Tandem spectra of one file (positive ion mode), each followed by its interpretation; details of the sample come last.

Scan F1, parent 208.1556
>20%: m/z 149.1074 [C9H13N2+ (CH5N3 lost)] 84.9597 208.1560 [C10H18N5+ precursor]
<20%: m/z 149.0594 143.9966 102.9704 125.9397 56.0412
Annotation: Best ion formula, uncertain: C10H18N5+. RT 1.0 min.

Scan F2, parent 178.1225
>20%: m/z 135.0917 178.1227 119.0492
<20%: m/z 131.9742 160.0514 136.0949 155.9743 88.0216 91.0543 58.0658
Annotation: Best ion formula, uncertain: C11H16NO+. Much of the strong signal is not assigned to this ion. RT 1.0 min.

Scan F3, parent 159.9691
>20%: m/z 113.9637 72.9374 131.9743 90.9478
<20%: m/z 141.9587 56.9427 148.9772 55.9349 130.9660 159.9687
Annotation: Reads as inorganic or metal-containing ion. RT 0.7 min.

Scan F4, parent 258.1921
>20%: m/z 128.0820 [C5H10N3O+] 258.1925 [C11H24N5O2+ precursor] 154.1229 [C9H16NO+] 199.1439 [C10H19N2O2+ (CH5N3 lost)] 140.0684 [C5H8N4O+•]
<20%: m/z 86.0601 [C4H8NO+] 224.1384 86.0966 [C5H12N+] 141.0715 96.9470
Annotation: Likely formula C11H23N5O2 ([M+H]+, ion C11H24N5O2+). RT 0.7 min.
Candidates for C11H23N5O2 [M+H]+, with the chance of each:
  CC(C)CC(NC(=O)CCCN=C(N)N)C(N)=O (in silico) (0.12)
  CCC(C)C(NC(=O)CCCN=C(N)N)C(N)=O (in silico) (0.05)
  other (0.83)

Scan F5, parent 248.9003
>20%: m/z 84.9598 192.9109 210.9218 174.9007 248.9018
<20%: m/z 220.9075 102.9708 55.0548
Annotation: Reads as inorganic or metal-containing ion. RT 0.9 min.

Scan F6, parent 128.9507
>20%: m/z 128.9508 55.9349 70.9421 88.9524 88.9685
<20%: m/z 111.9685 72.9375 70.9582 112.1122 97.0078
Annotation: Reads as inorganic or metal-containing ion. RT 1.0 min.

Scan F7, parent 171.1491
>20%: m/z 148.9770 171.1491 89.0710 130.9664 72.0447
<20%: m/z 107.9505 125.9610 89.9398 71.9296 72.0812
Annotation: Best ion formula, uncertain: C9H19N2O+. Much of the strong signal is not assigned to this ion. RT 0.9 min.

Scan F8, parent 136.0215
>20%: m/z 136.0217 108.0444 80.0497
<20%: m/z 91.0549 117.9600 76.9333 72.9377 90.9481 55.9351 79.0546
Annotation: Reads as inorganic or metal-containing ion. A better scan would help confirm this. RT 0.8 min.

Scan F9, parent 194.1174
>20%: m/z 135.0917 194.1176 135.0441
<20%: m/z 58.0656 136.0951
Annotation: Best ion formula, uncertain: C11H16NO2+. RT 0.7 min.

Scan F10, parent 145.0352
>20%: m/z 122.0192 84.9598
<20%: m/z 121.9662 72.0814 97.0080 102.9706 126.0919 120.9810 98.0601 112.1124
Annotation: No annotation. RT 0.6 min.

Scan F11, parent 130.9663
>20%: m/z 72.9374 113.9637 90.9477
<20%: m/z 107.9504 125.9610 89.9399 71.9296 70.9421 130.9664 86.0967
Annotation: Reads as inorganic or metal-containing ion. RT 0.7 min.

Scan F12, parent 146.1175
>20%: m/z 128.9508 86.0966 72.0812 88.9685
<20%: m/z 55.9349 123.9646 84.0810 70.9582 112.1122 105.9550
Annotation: The ion is C7H16NO2+. Much of the strong signal is not assigned to this ion. RT 0.8 min.

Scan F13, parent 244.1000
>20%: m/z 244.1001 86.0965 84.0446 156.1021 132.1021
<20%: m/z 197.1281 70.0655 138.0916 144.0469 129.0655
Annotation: Formula candidates: C11H18NO3S+ (64% of fragment height). Top candidate: [M+H]+ of C11H17NO3S. Assuming C11H18NO3S+: fragments: 156.1021 C8H14NO2+, 144.0469 C6H10NOS+, 138.0916 C8H12NO+, 132.1021 C6H14NO2+, 86.0965 C5H12N+, 84.0446 C4H6NO+, 70.0655 C4H8N+. RT 0.7 min.

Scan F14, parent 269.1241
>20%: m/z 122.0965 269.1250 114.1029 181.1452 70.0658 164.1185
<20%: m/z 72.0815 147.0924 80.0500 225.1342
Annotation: Precursor loses CO2 to 225.1342. Formula candidates: C11H17N4O4+ (87% of fragment height). Top candidate: [M+H]+ of C11H16N4O4. Assuming C11H17N4O4+: peaks explained: 225.1342 C10H17N4O2+, 181.1452 C9H17N4+, 164.1185 C9H14N3+, 147.0924 C9H11N2+, 122.0965 C8H12N+, 114.1029 C5H12N3+, 80.0500 C5H6N+, 72.0815 C4H10N+, 70.0658 C4H8N+. RT 0.7 min.

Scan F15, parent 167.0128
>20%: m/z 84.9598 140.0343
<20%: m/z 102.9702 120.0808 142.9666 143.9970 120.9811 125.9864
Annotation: Likely calcium adduct ion: CaC5H7N2O2+. RT 0.8 min.

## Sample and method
Species: Rattus norvegicus
Acquired on: Q Exactive
Preparation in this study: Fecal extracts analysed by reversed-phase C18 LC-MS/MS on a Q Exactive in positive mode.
Sample metadata: setting: normal light-dark cycle; treatment: control diet; material: feces
Dataset: ONR Primary - Rat - fecal
Accession: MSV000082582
